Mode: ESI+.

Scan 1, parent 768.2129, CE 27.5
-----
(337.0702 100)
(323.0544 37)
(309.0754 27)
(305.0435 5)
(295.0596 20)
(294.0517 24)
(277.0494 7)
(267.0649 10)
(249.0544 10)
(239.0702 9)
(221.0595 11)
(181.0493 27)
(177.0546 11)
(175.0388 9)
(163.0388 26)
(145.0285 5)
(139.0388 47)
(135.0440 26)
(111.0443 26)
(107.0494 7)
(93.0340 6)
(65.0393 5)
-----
Tentative composition C37H38NO17+. Estimated probability 0.63.
Annotated peaks: 65.0393 C5H5+; 93.0340 C6H5O+; 107.0494 C7H7O+; 111.0443 C6H7O2+; 135.0440 C8H7O2+; 139.0388 C7H7O3+; 145.0285 C9H5O2+; 163.0388 C9H7O3+; 175.0388 C10H7O3+; 177.0546 C10H9O3+; 181.0493 C9H9O4+; 221.0595 C15H9O2+; 239.0702 C15H11O3+; 249.0544 C16H9O3+; 267.0649 C16H11O4+; 277.0494 C17H9O4+; 294.0517 C17H10O5+•; 295.0596 C17H11O5+; 309.0754 C18H13O5+; 323.0544 C18H11O6+; 337.0702 C19H13O6+

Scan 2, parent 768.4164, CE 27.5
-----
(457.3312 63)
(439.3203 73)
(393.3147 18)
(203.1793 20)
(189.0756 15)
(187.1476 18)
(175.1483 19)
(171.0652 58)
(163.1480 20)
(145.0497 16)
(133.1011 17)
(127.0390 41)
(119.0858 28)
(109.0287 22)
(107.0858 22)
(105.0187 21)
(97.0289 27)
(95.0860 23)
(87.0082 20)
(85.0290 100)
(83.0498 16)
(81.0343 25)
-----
Likely CC1(C)CCC2(C(=O)O)CCC3(C)C(=CCC4C5(C)CC(O)C(O)C(C)(C(=O)OC6OC(COC(=O)CC(=O)O)C(O)C(O)C6O)C5CCC43C)C2C1 or a close isomer (C39H58O14, [M+NH4]+). Estimated probability 0.75.
Annotated peaks: 81.0343 C5H5O+; 83.0498 C5H7O+; 85.0290 C4H5O2+; 87.0082 C3H3O3+; 95.0860 C7H11+; 97.0289 C5H5O2+; 105.0187 C3H5O4+; 107.0858 C8H11+; 109.0287 C6H5O2+; 119.0858 C9H11+; 127.0390 C6H7O3+; 133.1011 C10H13+; 145.0497 C6H9O4+; 163.1480 C12H19+; 171.0652 C8H11O4+; 175.1483 C13H19+; 187.1476 C14H19+; 189.0756 C8H13O5+; 203.1793 C15H23+; 393.3147 C28H41O+; 439.3203 C29H43O3+; 457.3312 C29H45O4+
Possible structures for C39H58O14 [M+NH4]+ (probability): CC1(C)CCC2(C(=O)O)CCC3(C)C(=CCC4C5(C)CC(O)C(O)C(C)(C(=O)OC6OC(COC(=O)CC(=O)O)C(O)C(O)C6O)C5CCC43C)C2C1 15%; something else 85%

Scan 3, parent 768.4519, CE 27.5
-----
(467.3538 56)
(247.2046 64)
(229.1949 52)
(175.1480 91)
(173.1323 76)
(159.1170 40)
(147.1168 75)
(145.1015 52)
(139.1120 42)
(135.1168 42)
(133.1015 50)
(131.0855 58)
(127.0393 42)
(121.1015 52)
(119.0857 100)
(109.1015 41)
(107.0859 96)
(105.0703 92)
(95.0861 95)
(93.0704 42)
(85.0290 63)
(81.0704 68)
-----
Tentative composition C40H66NO13+. Estimated probability 0.83.
Annotated peaks: 81.0704 C6H9+; 85.0290 C4H5O2+; 93.0704 C7H9+; 95.0861 C7H11+; 105.0703 C8H9+; 107.0859 C8H11+; 109.1015 C8H13+; 119.0857 C9H11+; 121.1015 C9H13+; 127.0393 C6H7O3+; 131.0855 C10H11+; 133.1015 C10H13+; 135.1168 C10H15+; 139.1120 C9H15O+; 145.1015 C11H13+; 147.1168 C11H15+; 159.1170 C12H15+; 173.1323 C13H17+; 175.1480 C13H19+; 229.1949 C17H25+; 467.3538 C31H47O3+

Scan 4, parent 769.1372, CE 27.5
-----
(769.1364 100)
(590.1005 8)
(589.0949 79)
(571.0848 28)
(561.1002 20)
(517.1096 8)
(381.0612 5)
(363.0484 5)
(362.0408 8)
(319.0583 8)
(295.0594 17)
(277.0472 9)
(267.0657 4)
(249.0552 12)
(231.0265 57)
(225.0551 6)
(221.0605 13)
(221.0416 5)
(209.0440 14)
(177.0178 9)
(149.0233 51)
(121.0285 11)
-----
Tentative composition C37H30NaO17+. Estimated probability 0.84.
Annotated peaks: 121.0285 C7H5O2+; 149.0233 C8H5O3+; 177.0178 C9H5O4+; 209.0440 C10H9O5+; 221.0416 C9H10NaO5+; 221.0605 C15H9O2+; 225.0551 C14H9O3+; 231.0265 C10H8NaO5+; 249.0552 C16H9O3+; 267.0657 C16H11O4+; 277.0472 C15H10NaO4+; 319.0583 C17H12NaO5+; 363.0484 C18H12NaO7+; 381.0612 C20H13O8+; 517.1096 C26H22NaO10+; 561.1002 C27H22NaO12+; 571.0848 C28H20NaO12+; 589.0949 C28H22NaO13+; 769.1364 precursor

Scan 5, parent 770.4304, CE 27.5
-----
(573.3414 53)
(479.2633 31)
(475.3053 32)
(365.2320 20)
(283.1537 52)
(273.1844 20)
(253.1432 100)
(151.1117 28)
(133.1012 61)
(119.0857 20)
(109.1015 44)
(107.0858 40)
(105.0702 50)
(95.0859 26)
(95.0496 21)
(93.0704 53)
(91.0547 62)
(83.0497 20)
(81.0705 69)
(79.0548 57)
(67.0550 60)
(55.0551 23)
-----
Likely formula C39H60O14 ([M+NH4]+, ion C39H64NO14+). Estimated probability 0.77.
Annotated peaks: 55.0551 C4H7+; 67.0550 C5H7+; 79.0548 C6H7+; 81.0705 C6H9+; 83.0497 C5H7O+; 91.0547 C7H7+; 93.0704 C7H9+; 95.0496 C6H7O+; 95.0859 C7H11+; 105.0702 C8H9+; 107.0858 C8H11+; 109.1015 C8H13+; 119.0857 C9H11+; 133.1012 C10H13+; 151.1117 C10H15O+; 253.1432 C14H21O4+; 273.1844 C18H25O2+; 283.1537 C15H23O5+; 365.2320 C21H33O5+; 475.3053 C28H43O6+; 479.2633 C26H39O8+; 573.3414 C33H49O8+

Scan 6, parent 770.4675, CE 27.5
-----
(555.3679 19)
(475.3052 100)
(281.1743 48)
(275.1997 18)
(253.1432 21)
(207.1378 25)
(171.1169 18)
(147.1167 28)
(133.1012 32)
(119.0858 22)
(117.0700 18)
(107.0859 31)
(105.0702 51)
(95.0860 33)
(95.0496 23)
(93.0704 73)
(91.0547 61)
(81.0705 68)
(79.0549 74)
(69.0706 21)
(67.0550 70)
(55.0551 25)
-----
Fragments with one fitting formula: 171.1169 C13H15+, 147.1167 C11H15+, 133.1012 C10H13+, 119.0858 C9H11+, 117.0700 C9H9+, 107.0859 C8H11+, 105.0702 C8H9+, 95.0860 C7H11+, 95.0496 C6H7O+, 93.0704 C7H9+, 91.0547 C7H7+, 81.0705 C6H9+, 79.0549 C6H7+.

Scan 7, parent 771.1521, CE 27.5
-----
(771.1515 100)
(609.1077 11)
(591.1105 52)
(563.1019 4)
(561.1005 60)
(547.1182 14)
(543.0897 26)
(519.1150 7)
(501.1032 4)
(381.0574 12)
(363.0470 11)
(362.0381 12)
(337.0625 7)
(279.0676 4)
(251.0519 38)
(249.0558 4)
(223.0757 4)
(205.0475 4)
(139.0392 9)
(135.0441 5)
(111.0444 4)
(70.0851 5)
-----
Tentative composition C37H32NaO17+. Likely class: 2-arylbenzofuran flavonoids. Estimated probability 0.84.
Annotated peaks: 111.0444 C6H7O2+; 135.0441 C8H7O2+; 139.0392 C7H7O3+; 205.0475 C9H10NaO4+; 223.0757 C15H11O2+; 249.0558 C16H9O3+; 363.0470 C18H12NaO7+; 381.0574 C18H14NaO8+; 501.1032 C24H21O12+; 519.1150 C24H23O13+; 543.0897 C27H20NaO11+; 547.1182 C36H19O6+; 561.1005 C27H22NaO12+; 563.1019 C23H24NaO15+; 591.1105 C28H24NaO13+; 771.1515 precursor

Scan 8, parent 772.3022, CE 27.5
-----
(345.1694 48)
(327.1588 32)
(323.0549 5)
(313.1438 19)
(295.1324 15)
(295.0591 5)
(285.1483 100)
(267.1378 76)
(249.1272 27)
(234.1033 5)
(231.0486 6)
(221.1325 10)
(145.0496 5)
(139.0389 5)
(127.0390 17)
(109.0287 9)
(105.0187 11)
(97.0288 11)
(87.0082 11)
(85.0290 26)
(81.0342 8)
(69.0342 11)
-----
Tentative composition C35H50NO18+. Estimated probability 0.81.
Annotated peaks: 69.0342 C4H5O+; 81.0342 C5H5O+; 85.0290 C4H5O2+; 87.0082 C3H3O3+; 97.0288 C5H5O2+; 105.0187 C3H5O4+; 109.0287 C6H5O2+; 127.0390 C6H7O3+; 139.0389 C7H7O3+; 145.0496 C6H9O4+; 221.1325 C17H17+; 249.1272 C18H17O+; 267.1378 C18H19O2+; 285.1483 C18H21O3+; 295.1324 C19H19O3+; 313.1438 C19H21O4+; 323.0549 C18H11O6+; 327.1588 C20H23O4+; 345.1694 C20H25O5+

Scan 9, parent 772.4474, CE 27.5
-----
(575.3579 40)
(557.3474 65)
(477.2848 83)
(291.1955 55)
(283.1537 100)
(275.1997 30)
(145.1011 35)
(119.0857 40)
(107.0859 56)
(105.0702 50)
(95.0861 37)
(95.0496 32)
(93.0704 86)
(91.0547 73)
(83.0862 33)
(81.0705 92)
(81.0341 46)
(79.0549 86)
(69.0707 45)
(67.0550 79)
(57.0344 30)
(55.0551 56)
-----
Tentative composition C39H66NO14+. Estimated probability 0.82.
Annotated peaks: 55.0551 C4H7+; 57.0344 C3H5O+; 67.0550 C5H7+; 69.0707 C5H9+; 79.0549 C6H7+; 81.0341 C5H5O+; 81.0705 C6H9+; 83.0862 C6H11+; 91.0547 C7H7+; 93.0704 C7H9+; 95.0496 C6H7O+; 95.0861 C7H11+; 105.0702 C8H9+; 107.0859 C8H11+; 119.0857 C9H11+; 145.1011 C11H13+; 283.1537 C15H23O5+; 291.1955 C18H27O3+; 477.2848 C27H41O7+; 575.3579 C33H51O8+

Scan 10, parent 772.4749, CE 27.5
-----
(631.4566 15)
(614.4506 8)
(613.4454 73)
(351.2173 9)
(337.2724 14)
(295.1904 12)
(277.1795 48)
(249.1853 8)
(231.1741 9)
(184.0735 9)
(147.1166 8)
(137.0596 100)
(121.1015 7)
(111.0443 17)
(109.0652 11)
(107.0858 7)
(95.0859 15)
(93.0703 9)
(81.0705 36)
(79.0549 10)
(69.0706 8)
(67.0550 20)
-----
Losses from the precursor: C2H8NO4P to 631.4566. Fragments with one fitting formula: 147.1166 C11H15+, 121.1015 C9H13+, 111.0443 C6H7O2+, 109.0652 C7H9O+, 107.0858 C8H11+, 95.0859 C7H11+, 93.0703 C7H9+, 81.0705 C6H9+.

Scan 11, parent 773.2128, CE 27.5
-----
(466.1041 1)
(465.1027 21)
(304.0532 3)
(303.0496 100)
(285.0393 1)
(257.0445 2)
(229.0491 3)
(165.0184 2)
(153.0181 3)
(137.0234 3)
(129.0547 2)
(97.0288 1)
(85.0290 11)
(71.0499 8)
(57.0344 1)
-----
Likely formula C33H40O21 ([M+H]+, ion C33H41O21+). Likely class: Flavonoids. Estimated probability 0.99.
Annotated peaks: 71.0499 C4H7O+; 85.0290 C4H5O2+; 303.0496 C15H11O7+; 465.1027 C21H21O12+
Possible structures for C33H40O21 [M+H]+ (probability): CC1OC(OC2C(Oc3c(-c4ccc(O)c(O)c4)oc4cc(OC5OC(CO)C(O)C(O)C5O)cc(O)c4c3=O)OC(CO)C(O)C2O)C(O)C(O)C1O 8%; CC1OC(OCC2OC(Oc3c(-c4ccc(O)cc4)oc4cc(O)c(OC5OC(CO)C(O)C(O)C5O)c(O)c4c3=O)C(O)C(O)C2O)C(O)C(O)C1O 4%; CC1OC(OCC2OC(Oc3cc(O)c4c(=O)c(OC5OC(CO)C(O)C(O)C5O)c(-c5ccc(O)c(O)c5)oc4c3)C(O)C(O)C2O)C(O)C(O)C1O 3%; something else 85%

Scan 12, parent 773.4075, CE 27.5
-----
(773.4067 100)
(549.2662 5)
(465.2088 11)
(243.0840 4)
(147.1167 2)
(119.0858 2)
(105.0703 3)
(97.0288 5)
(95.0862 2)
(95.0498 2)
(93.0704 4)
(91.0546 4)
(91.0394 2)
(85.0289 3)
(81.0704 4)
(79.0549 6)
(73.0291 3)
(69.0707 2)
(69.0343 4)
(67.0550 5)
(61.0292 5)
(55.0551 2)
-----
Tentative composition C40H62NaO13+. Estimated probability 0.57.
Annotated peaks: 55.0551 C4H7+; 61.0292 C2H5O2+; 67.0550 C5H7+; 69.0343 C4H5O+; 69.0707 C5H9+; 73.0291 C3H5O2+; 79.0549 C6H7+; 81.0704 C6H9+; 85.0289 C4H5O2+; 91.0394 C3H7O3+; 91.0546 C7H7+; 93.0704 C7H9+; 95.0498 C6H7O+; 95.0862 C7H11+; 97.0288 C5H5O2+; 105.0703 C8H9+; 119.0858 C9H11+; 147.1167 C11H15+; 243.0840 C9H16NaO6+; 465.2088 C22H34NaO9+; 549.2662 C27H42NaO10+; 773.4067 precursor
Possible structures for C40H62O13 [M+Na]+ (probability): C=C1CC2CCC(O)C=CC(O)C3OC4CCC(CC(=O)CC5C(CC6OC(CCC1O2)CC(C)C6=C)OC(CC(O)CO)C5OC)OC4C(O)C3O 18%; C=C1CC2CCC(=O)CC3OC4C(O)CC(CCC(O)CC(=O)CC5C(CC6OC(CCC1O2)CC(C)C6=C)OC(CC(O)CO)C5OC)OC4C3O 6%; something else 76%

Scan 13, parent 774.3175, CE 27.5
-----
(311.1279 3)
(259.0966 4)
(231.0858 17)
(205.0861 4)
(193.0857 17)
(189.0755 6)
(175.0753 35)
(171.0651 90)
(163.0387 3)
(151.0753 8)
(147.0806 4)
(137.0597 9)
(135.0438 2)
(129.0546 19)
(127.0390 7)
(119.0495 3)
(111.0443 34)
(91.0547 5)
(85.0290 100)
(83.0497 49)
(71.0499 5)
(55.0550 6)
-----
Fragments with one fitting formula: 129.0546 C6H9O3+, 127.0390 C6H7O3+, 111.0443 C6H7O2+, 85.0290 C4H5O2+, 83.0497 C5H7O+.

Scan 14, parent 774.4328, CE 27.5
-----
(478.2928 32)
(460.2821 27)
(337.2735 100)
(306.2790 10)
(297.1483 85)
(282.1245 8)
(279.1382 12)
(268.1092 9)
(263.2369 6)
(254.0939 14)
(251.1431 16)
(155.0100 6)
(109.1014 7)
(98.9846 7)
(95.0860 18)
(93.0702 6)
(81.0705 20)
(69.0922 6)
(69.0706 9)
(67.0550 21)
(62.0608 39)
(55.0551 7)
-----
Fragments with one fitting formula: 109.1014 C8H13+, 95.0860 C7H11+, 93.0702 C7H9+, 81.0705 C6H9+.

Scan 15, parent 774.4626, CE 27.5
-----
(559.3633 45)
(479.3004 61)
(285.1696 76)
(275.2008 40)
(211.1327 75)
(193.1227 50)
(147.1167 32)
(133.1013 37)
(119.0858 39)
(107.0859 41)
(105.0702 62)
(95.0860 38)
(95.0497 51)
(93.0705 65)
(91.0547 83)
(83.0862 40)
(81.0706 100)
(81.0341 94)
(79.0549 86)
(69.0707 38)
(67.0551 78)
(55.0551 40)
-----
Likely formula C39H64O14 ([M+NH4]+, ion C39H68NO14+). Estimated probability 0.81.
Annotated peaks: 55.0551 C4H7+; 67.0551 C5H7+; 69.0707 C5H9+; 79.0549 C6H7+; 81.0341 C5H5O+; 81.0706 C6H9+; 83.0862 C6H11+; 91.0547 C7H7+; 93.0705 C7H9+; 95.0497 C6H7O+; 95.0860 C7H11+; 105.0702 C8H9+; 107.0859 C8H11+; 119.0858 C9H11+; 133.1013 C10H13+; 147.1167 C11H15+; 193.1227 C12H17O2+; 211.1327 C12H19O3+; 275.2008 C18H27O2+; 285.1696 C15H25O5+; 479.3004 C27H43O7+

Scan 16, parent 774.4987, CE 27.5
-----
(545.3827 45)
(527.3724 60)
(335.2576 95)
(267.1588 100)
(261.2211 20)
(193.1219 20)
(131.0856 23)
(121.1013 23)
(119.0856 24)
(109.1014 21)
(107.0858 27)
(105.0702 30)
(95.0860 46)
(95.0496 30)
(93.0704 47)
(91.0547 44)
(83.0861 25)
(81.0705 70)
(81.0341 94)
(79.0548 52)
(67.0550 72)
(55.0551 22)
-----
Fragments with one fitting formula: 131.0856 C10H11+, 121.1013 C9H13+, 119.0856 C9H11+, 109.1014 C8H13+, 107.0858 C8H11+, 105.0702 C8H9+, 95.0860 C7H11+, 95.0496 C6H7O+, 93.0704 C7H9+, 91.0547 C7H7+, 83.0861 C6H11+, 81.0705 C6H9+, 81.0341 C5H5O+, 79.0548 C6H7+.

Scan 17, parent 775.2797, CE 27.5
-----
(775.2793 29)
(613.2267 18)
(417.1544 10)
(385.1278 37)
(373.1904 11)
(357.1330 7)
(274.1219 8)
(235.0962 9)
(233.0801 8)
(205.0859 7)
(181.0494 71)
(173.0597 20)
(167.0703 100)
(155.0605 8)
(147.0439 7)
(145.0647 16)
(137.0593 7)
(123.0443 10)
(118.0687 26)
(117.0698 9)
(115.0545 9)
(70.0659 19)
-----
Losses from the precursor: C6H10O5 to 613.2267. Fragments with one fitting formula: 123.0443 C7H7O2+, 117.0698 C9H9+, 115.0545 C9H7+.

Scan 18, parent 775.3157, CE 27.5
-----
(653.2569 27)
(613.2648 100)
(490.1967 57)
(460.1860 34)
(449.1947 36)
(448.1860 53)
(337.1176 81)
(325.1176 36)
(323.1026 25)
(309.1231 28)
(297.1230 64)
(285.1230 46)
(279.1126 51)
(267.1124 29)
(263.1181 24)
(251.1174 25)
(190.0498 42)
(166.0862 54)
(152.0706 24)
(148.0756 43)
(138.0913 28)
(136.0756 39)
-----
Losses from the precursor: C6H10O5 to 613.2648. Fragments with one fitting formula: 152.0706 C8H10NO2+, 138.0913 C8H12NO+, 136.0756 C8H10NO+.

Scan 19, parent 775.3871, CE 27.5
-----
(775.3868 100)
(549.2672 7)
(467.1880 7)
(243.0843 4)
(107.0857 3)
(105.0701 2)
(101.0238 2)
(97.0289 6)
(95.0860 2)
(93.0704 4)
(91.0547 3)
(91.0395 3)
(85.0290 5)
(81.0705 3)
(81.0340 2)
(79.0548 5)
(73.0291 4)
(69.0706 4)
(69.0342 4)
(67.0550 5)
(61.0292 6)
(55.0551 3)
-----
Fragments with one fitting formula: 107.0857 C8H11+, 105.0701 C8H9+, 101.0238 C4H5O3+, 97.0289 C5H5O2+, 95.0860 C7H11+, 93.0704 C7H9+, 91.0547 C7H7+, 91.0395 C3H7O3+, 85.0290 C4H5O2+, 81.0340 C5H5O+, 79.0548 C6H7+.

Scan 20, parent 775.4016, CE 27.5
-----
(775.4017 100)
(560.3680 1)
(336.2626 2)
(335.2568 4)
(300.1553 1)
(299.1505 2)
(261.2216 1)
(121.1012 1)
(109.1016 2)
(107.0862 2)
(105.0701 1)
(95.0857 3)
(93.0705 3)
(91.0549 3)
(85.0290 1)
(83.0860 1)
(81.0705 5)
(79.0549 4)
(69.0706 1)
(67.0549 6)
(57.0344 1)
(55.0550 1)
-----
Fragments with one fitting formula: 121.1012 C9H13+, 109.1016 C8H13+, 107.0862 C8H11+, 105.0701 C8H9+, 95.0857 C7H11+, 93.0705 C7H9+, 91.0549 C7H7+, 85.0290 C4H5O2+, 83.0860 C6H11+, 81.0705 C6H9+.

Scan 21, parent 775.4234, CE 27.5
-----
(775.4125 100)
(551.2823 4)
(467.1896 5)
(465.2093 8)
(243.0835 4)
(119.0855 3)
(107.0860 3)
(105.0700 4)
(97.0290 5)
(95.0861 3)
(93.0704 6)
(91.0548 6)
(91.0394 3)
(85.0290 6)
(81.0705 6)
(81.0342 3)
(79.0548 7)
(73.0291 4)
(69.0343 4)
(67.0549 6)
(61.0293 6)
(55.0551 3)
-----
Fragments with one fitting formula: 119.0855 C9H11+, 107.0860 C8H11+, 105.0700 C8H9+, 97.0290 C5H5O2+, 95.0861 C7H11+, 93.0704 C7H9+, 91.0548 C7H7+, 91.0394 C3H7O3+, 85.0290 C4H5O2+, 81.0705 C6H9+, 79.0548 C6H7+.

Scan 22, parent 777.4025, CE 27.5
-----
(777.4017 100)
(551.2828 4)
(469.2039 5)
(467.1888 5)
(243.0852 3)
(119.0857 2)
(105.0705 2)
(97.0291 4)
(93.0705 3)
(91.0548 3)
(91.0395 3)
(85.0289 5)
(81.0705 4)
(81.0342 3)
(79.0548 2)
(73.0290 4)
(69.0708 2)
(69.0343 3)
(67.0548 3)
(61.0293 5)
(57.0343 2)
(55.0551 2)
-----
Fragments with one fitting formula: 119.0857 C9H11+, 105.0705 C8H9+, 93.0705 C7H9+, 91.0548 C7H7+, 91.0395 C3H7O3+, 85.0289 C4H5O2+, 81.0705 C6H9+, 79.0548 C6H7+, 73.0290 C3H5O2+, 67.0548 C5H7+.
